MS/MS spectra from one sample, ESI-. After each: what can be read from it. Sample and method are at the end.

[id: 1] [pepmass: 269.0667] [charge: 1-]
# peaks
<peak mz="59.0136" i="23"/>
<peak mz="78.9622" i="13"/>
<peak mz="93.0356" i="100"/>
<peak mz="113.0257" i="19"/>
Mass differences fit C6H8O6 to 93.0356. Tentative composition C12H13O7-. Confidence 0.86. tR 5.6 min. Energy setting: 53.
Structure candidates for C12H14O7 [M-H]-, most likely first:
  Phenyl glucuronide, O=C(O)C1OC(Oc2ccccc2)C(O)C(O)C1O, p=0.13
  none of these, p=0.87

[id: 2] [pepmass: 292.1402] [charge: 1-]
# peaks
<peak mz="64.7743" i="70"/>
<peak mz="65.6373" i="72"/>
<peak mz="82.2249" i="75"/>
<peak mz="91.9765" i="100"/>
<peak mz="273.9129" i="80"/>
Tentative composition C12H22NO7-. This scan alone may not settle the call. Much of the strong signal is not assigned to this ion. tR 5.6 min. Energy setting: 53.

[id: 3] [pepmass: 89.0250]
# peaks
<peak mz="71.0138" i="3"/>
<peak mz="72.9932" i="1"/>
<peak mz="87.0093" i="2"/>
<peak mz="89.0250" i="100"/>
Mass differences fit H2O to 71.0138. Ion C3H5O3-, likely [M-H]- of C3H6O3; structure open. Confidence 0.84. tR 5.6 min. Energy setting: 53.
Structure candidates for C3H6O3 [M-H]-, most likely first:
  Lactic acid, CC(O)C(=O)O, p=0.12
  1,1-dihydroxypropan-2-one, CC(=O)C(O)O, p=0.08
  Dihydroxyacetone, O=C(CO)CO, p=0.06
  prop-2-ene-1,1,2-triol, C=C(O)C(O)O, p=0.05
  3,3-dihydroxypropanal, O=CCC(O)O, p=0.04
  none of these, p=0.65

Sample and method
Source: Rattus norvegicus
Acquired on: Thermo Q Exactive Orbitrap
Study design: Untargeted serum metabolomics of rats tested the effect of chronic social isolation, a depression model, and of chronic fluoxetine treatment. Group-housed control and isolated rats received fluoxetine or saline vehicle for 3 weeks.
This injection: time: 3 weeks treatment; material: serum; health: chronic social isolation (depression model); dose: 15 mg/kg/day; treatment: fluoxetine
Dataset: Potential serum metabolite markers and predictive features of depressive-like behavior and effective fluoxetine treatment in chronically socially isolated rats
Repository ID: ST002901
